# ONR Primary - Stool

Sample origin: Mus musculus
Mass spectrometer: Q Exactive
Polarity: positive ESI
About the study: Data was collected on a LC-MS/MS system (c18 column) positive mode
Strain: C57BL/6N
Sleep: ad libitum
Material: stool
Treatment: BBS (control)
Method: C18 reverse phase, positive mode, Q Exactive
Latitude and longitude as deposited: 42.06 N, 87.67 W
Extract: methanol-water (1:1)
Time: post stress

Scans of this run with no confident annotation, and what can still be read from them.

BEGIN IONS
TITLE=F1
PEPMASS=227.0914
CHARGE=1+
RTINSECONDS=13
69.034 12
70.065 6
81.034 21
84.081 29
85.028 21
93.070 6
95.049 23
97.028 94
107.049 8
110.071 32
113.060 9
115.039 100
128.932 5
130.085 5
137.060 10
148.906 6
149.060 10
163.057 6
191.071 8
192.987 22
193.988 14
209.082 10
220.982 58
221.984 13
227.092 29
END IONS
Precursor loses C5H8O4 to 95.049, C6H10O4 to 81.034. Low-mass fragments fit 137.060 C8H9O2+, 115.039 C5H7O3+, 113.060 C6H9O2+, 110.071 C5H8N3+, 107.049 C7H7O+, 97.028 C5H5O2+, 95.049 C6H7O+, 93.070 C7H9+, 85.028 C4H5O2+, 84.081 C5H10N+, 81.034 C5H5O+, 70.065 C4H8N+, 69.034 C4H5O+. Possible markers: 110.071 (histidine immonium), 84.081 (lysine or pipecolate immonium).

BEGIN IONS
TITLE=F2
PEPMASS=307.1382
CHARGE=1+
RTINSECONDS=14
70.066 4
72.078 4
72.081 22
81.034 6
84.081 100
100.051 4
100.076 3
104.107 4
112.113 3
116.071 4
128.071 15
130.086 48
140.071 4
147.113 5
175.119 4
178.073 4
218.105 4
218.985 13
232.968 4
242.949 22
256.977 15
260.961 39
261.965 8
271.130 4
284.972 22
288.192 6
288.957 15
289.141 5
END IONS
Low-mass fragments fit 130.086 C6H12NO2+, 128.071 C6H10NO2+, 84.081 C5H10N+, 81.034 C5H5O+, 72.081 C4H10N+. Possible markers: 84.081 (lysine or pipecolate immonium).

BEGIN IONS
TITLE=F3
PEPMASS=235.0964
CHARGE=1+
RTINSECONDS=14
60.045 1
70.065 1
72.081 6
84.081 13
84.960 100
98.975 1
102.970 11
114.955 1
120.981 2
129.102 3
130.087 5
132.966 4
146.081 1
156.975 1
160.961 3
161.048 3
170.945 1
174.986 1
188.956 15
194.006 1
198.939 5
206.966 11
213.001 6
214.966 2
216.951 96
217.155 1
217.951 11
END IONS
Low-mass fragments fit 84.081 C5H10N+, 72.081 C4H10N+.

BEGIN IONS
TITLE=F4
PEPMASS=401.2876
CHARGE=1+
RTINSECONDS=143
70.065 55 C4H8N+
72.081 16 C4H10N+
84.081 41 C5H10N+
86.096 57 C5H12N+
110.071 13 C5H8N3+
116.070 10 C5H10NO2+
120.081 8 C8H10N+
127.005 7
129.103 7 C6H13N2O+
130.086 40 C6H12NO2+
143.950 7
146.047 7
156.075 7
175.119 34 C6H15N4O2+
182.177 6
183.113 7 C9H15N2O2+
194.049 31
203.139 12 C9H19N2O3+
253.847 7
287.871 6
288.202 100 C12H26N5O3+
401.288 62 C18H37N6O4+ (precursor)
END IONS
Likely isoleucylleucylarginine, CCC(C)C(N)C(=O)NC(CC(C)C)C(=O)NC(CCCN=C(N)N)C(=O)O or a close isomer (C18H36N6O4, [M+H]+). A better scan would help confirm this. Confidence 0.72.

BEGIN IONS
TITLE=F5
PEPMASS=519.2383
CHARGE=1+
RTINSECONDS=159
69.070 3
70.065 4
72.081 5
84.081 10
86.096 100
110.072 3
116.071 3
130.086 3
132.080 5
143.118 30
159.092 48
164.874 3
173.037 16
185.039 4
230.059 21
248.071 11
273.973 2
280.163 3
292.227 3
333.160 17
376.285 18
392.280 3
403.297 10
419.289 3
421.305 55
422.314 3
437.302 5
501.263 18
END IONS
Low-mass fragments fit 159.092 C10H11N2+, 143.118 C7H15N2O+, 132.080 C9H10N+, 86.096 C5H12N+, 84.081 C5H10N+. Possible markers: 159.092 (tryptophan immonium), 86.096 (leucine or isoleucine immonium).

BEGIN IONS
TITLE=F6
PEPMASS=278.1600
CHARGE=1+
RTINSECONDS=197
67.055 7 C5H7+
70.065 10
79.055 8 C6H7+
81.070 14 C6H9+
83.086 6 C6H11+
84.081 14
86.096 10
91.054 6 C7H7+
93.070 14 C7H9+
105.070 8 C8H9+
107.086 8 C8H11+
109.065 8 C7H9O+
109.101 7 C8H13+
117.070 7 C9H9+
118.109 7
120.081 100
121.101 14 C9H13+
136.062 88
183.054 6
268.780 9
278.160 71 C12H24NO6+ (precursor)
END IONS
Ion formula probably C12H24NO6+. Another ion of the same compound would help confirm this. Confidence 0.54.

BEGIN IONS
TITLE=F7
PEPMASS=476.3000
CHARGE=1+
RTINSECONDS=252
55.055 25 C4H7+
67.055 44 C5H7+
71.086 30 C5H11+
81.070 64 C6H9+
84.081 23 C5H10N+
93.070 41 C7H9+
95.085 44 C7H11+
99.081 28 C6H11O+
109.102 38 C8H13+
121.102 32 C9H13+
125.096 25 C8H13O+
135.117 23 C10H15+
136.076 24 C8H10NO+
151.111 63 C10H15O+
157.066 26 C11H9O+
159.117 24 C12H15+
161.133 34 C12H17+
163.112 43 C11H15O+
177.055 31 C10H9O3+
182.081 32 C9H12NO3+
277.216 55 C18H29O2+
394.274 46 C26H36NO2+ (CH6O4 lost)
395.257 87 C26H35O3+ (CH7NO3 lost)
412.283 100 C26H38NO3+ (CH2O2 + H2O lost)
413.268 24 C26H37O4+ (CH5NO2 lost)
430.294 69 C26H40NO4+ (CH2O2 lost)
459.277 25
476.301 88 C27H42NO6+ (precursor)
END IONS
Likely formula C27H41NO6 ([M+H]+, ion C27H42NO6+). Confidence 0.74.

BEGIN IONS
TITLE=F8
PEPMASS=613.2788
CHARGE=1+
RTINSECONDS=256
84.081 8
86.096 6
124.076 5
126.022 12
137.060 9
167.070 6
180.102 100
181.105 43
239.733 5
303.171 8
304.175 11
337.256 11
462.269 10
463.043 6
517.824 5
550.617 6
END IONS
Low-mass fragments fit 137.060 C8H9O2+, 124.076 C7H10NO+, 86.096 C5H12N+, 84.081 C5H10N+.

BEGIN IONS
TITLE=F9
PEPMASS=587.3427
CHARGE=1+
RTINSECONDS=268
63.945 5
81.070 7 C6H9+
105.070 7 C8H9+
107.086 9 C8H11+
120.081 100 C8H10N+
121.101 10 C9H13+
127.148 7 C9H19+
143.879 7
145.101 9 C11H13+
150.128 68 C10H16N+
163.112 11 C11H15O+
165.102 12 C9H13N2O+
173.097 34 C12H13O+
185.101 7
190.123 12 C12H16NO+
208.132 16 C12H18NO2+
323.269 7 C19H35N2O2+
332.266 8
344.178 8
355.201 15 C21H27N2O3+
440.276 29 C22H38N3O6+
535.934 8
END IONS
Likely formula C31H46N4O7 ([M+H]+, ion C31H47N4O7+). A better scan would help confirm this. Confidence 0.71.

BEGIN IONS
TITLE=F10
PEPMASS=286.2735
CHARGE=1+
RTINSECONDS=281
55.055 6 C4H7+
56.965 2
57.070 1 C4H9+
67.055 2 C5H7+
69.070 1 C5H9+
81.070 3 C6H9+
83.049 2 C5H7O+
84.081 1 C5H10N+
85.065 1 C5H9O+
95.085 2 C7H11+
101.060 14 C5H9O2+
105.070 1 C8H9+
121.101 1 C9H13+
131.086 1
145.101 2
146.117 1 C7H16NO2+
147.117 1 C11H15+
159.117 2
186.222 14 C12H28N+
196.094 1
206.114 4
215.120 9
224.125 13
225.127 1
233.130 5
242.135 3
269.189 1
286.274 100 C17H36NO2+ (precursor)
END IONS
Likely formula C17H36NO2 ([M]+, ion C17H36NO2+). Confidence 0.77.
Possible structures for C17H36NO2 [M]+ (probability): CCCCCCCCCC[N+](C)(C)CCCCC(=O)O (in silico) 19%; something else 81%

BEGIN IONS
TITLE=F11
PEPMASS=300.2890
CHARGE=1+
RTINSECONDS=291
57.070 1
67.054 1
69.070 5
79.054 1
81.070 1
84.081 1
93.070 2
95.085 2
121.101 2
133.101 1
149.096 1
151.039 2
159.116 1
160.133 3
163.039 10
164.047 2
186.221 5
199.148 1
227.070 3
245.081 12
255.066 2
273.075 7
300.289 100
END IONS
Ion formula probably C18H38NO2+.

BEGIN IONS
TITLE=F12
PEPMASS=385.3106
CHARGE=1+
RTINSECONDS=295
55.055 6 C4H7+
67.054 20 C5H7+
72.081 52
81.070 20 C6H9+
93.070 17 C7H9+
95.085 36 C7H11+
107.085 18 C8H11+
109.101 37 C8H13+
113.096 19 C7H13O+
119.085 14 C9H11+
121.101 21 C9H13+
133.101 6 C10H13+
135.117 12 C10H15+
145.101 6 C11H13+
159.117 11 C12H15+
161.132 6 C12H17+
163.111 7 C11H15O+
171.117 7 C13H15+
173.118 7
185.133 11 C14H17+
187.148 11 C14H19+
191.106 6 C12H15O2+
221.154 6 C14H21O2+
349.288 18 C26H37+ (2 H2O lost)
350.305 76
367.298 13 C26H39O+ (H2O lost)
367.334 100
385.308 15 C26H41O2+ (precursor)
END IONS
Ion formula probably C26H41O2+. Another ion of the same compound would help confirm this. Confidence 0.59.

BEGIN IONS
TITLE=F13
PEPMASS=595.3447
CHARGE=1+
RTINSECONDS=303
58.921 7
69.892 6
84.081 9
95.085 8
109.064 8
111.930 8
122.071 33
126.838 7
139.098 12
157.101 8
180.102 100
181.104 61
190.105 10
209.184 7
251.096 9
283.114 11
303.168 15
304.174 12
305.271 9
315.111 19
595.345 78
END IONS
Low-mass fragments fit 157.101 C12H13+, 122.071 C6H8N3+, 95.085 C7H11+, 84.081 C5H10N+.

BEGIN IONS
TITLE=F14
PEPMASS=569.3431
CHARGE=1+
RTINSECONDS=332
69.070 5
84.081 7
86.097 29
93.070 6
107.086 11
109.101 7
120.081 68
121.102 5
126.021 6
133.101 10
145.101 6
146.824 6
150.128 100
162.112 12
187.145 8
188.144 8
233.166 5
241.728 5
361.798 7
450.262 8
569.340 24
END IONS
Low-mass fragments fit 162.112 C7H16NO3+, 150.128 C10H16N+, 145.101 C11H13+, 133.101 C10H13+, 121.102 C9H13+, 120.081 C8H10N+, 109.101 C8H13+, 107.086 C8H11+, 93.070 C7H9+, 86.097 C5H12N+, 84.081 C5H10N+, 69.070 C5H9+. Possible markers: 120.081 (phenylalanine immonium), 86.097 (leucine or isoleucine immonium). Candidate ion formulas, none certain: C29H49N2O9+, score 0.45.

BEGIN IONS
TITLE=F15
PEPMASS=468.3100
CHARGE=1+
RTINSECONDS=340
60.081 3
71.086 3
81.070 6 C6H9+
86.097 15 C5H12N+
93.070 8 C7H9+
95.086 15 C7H11+
104.107 100 C5H14NO+
107.086 14 C8H11+
109.101 5 C8H13+
119.086 12 C9H11+
121.101 10 C9H13+
133.101 4 C10H13+
135.116 4 C10H15+
145.101 9 C11H13+
147.117 4 C11H15+
159.117 5 C12H15+
161.133 6 C12H17+
171.116 8 C13H15+
173.133 12 C13H17+
175.148 14 C13H19+
184.073 96 C5H15NO4P+
185.132 11 C14H17+
187.148 10 C14H19+
199.148 6 C15H19+
231.138 4 C15H19O2+
233.154 11 C15H21O2+
450.299 5 C22H45NO6P+ (H2O lost)
468.310 20 C22H47NO7P+ (precursor)
END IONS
Ion formula probably C22H47NO7P+. A better scan would help confirm this. Confidence 0.88.

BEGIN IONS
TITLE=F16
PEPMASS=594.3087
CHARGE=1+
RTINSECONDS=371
107.040 7
109.102 8 C8H13+
119.086 11 C9H11+
121.102 9
126.022 11 C2H8NO3S+
147.117 8 C11H15+
165.166 7
197.081 100 C10H13O4+
235.097 6 C13H15O4+
400.473 7
END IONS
Ion formula probably C31H48NO8S+. Confidence 0.78.

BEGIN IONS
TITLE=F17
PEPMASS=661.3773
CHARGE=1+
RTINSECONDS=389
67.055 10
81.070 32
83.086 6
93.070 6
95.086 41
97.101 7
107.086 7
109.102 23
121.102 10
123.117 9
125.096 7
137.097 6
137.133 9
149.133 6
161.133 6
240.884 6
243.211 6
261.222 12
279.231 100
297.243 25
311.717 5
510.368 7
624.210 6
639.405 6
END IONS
Low-mass fragments fit 161.133 C12H17+, 149.133 C11H17+, 137.097 C9H13O+, 125.096 C8H13O+, 123.117 C9H15+, 121.102 C9H13+, 109.102 C8H13+, 107.086 C8H11+, 97.101 C7H13+, 95.086 C7H11+, 93.070 C7H9+, 83.086 C6H11+, 81.070 C6H9+, 67.055 C5H7+. Candidate ion formulas, none certain: C33H57O13+, score 0.20.

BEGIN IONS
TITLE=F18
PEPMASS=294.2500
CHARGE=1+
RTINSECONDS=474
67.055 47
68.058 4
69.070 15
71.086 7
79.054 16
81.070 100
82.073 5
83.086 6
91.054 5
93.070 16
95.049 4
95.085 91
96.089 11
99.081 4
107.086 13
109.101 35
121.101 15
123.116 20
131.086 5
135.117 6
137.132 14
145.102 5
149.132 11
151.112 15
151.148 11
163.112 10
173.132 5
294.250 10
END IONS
A weak lead: FA 18:3 methyl ester, C19H32O2, [M+H]+. The selected precursor is its M+1 isotope peak. Confidence 0.64.

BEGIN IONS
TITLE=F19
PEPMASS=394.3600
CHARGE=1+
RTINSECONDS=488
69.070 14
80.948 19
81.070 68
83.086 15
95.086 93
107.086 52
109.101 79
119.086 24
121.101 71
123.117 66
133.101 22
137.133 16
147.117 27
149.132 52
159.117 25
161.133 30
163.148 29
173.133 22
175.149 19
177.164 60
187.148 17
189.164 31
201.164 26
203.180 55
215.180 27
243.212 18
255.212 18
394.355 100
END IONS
Low-mass fragments fit 173.133 C13H17+, 163.148 C12H19+, 161.133 C12H17+, 159.117 C12H15+, 149.132 C11H17+, 147.117 C11H15+, 137.133 C10H17+, 133.101 C10H13+, 123.117 C9H15+, 121.101 C9H13+, 119.086 C9H11+, 109.101 C8H13+, 107.086 C8H11+, 95.086 C7H11+, 83.086 C6H11+, 81.070 C6H9+, 69.070 C5H9+.

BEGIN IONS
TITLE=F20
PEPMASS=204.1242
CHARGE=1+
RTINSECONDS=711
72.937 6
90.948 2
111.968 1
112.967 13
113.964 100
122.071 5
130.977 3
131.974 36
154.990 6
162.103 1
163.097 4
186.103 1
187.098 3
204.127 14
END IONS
Ion formula probably C10H14N5+. Another ion of the same compound would help confirm this. Much of the strong signal is not assigned to this ion.
